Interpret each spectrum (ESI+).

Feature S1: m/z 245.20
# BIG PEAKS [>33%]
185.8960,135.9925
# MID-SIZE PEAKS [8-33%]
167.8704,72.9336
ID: Likely inorganic or metal-containing ion. A better scan would help confirm this. Observed at 1.2 min.

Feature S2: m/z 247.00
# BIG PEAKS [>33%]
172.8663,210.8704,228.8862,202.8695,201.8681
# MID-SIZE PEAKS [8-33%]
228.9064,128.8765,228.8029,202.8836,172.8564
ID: Likely inorganic or metal-containing ion. A better scan would help confirm this. Observed at 1.2 min.

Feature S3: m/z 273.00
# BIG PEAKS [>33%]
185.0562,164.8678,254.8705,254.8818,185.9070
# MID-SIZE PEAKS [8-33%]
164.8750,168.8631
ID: Likely inorganic or metal-containing ion. Observed at 1.3 min.

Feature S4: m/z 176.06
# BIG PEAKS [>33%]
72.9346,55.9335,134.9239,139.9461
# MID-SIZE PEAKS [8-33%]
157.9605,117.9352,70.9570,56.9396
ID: Likely inorganic or metal-containing ion. Observed at 1.3 min.

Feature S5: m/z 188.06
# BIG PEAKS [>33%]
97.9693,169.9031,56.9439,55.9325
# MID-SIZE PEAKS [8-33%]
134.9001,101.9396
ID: Likely inorganic or metal-containing ion. A better scan would help confirm this. Observed at 1.3 min.

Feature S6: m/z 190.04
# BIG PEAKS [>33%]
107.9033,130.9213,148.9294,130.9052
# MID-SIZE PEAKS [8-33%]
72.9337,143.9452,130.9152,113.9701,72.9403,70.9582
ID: Likely inorganic or metal-containing ion. Observed at 1.3 min.

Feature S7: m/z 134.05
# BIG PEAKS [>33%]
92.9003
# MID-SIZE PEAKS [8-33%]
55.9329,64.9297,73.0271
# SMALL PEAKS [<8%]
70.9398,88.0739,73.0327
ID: Likely inorganic or metal-containing ion. Observed at 1.3 min.

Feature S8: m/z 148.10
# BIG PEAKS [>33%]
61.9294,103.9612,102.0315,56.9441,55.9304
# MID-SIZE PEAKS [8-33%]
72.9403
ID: Likely inorganic or metal-containing ion. A better scan would help confirm this. Observed at 1.3 min.

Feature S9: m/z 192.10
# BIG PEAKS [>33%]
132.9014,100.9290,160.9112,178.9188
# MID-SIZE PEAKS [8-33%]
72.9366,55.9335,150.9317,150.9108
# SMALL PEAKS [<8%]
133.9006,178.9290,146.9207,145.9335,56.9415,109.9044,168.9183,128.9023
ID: Likely inorganic or metal-containing ion. Observed at 1.3 min.

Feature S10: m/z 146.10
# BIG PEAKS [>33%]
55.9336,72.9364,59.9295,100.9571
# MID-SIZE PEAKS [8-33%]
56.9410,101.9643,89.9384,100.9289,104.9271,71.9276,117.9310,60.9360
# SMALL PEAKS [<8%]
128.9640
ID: Likely inorganic or metal-containing ion. Observed at 1.3 min.

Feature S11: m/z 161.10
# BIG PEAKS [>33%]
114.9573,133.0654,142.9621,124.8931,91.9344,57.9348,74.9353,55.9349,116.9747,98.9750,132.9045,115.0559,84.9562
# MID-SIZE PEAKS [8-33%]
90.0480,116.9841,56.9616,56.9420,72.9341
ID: Likely inorganic or metal-containing ion. A better scan would help confirm this. Observed at 1.3 min.

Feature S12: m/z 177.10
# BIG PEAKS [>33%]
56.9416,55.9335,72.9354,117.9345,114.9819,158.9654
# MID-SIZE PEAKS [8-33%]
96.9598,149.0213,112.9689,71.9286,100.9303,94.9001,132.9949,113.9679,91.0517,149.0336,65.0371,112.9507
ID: Likely inorganic or metal-containing ion. Observed at 1.3 min.

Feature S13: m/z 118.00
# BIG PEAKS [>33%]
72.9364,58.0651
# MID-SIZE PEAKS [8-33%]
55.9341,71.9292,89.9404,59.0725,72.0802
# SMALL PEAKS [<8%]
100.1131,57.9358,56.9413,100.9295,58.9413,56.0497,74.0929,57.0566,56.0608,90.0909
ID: Likely inorganic or metal-containing ion. Observed at 1.3 min.

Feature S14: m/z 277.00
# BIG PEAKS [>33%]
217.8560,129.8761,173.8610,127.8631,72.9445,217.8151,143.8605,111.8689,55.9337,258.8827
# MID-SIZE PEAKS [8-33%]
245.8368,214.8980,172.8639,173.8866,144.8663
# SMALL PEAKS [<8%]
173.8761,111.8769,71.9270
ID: Likely inorganic or metal-containing ion. Observed at 1.3 min.

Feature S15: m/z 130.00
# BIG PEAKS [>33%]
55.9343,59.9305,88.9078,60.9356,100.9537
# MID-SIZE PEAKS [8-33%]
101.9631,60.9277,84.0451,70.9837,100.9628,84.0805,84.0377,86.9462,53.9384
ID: Likely inorganic or metal-containing ion. Observed at 1.3 min.

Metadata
Mass spectrometer: ABI Sciex 5600 TripleTOF
Run type: standard
Run details: chromatography: Reversed phase; ACQUITY UPLC BEH C18 (100 x 2.1mm,1.7um); material: Blood (serum)
Title: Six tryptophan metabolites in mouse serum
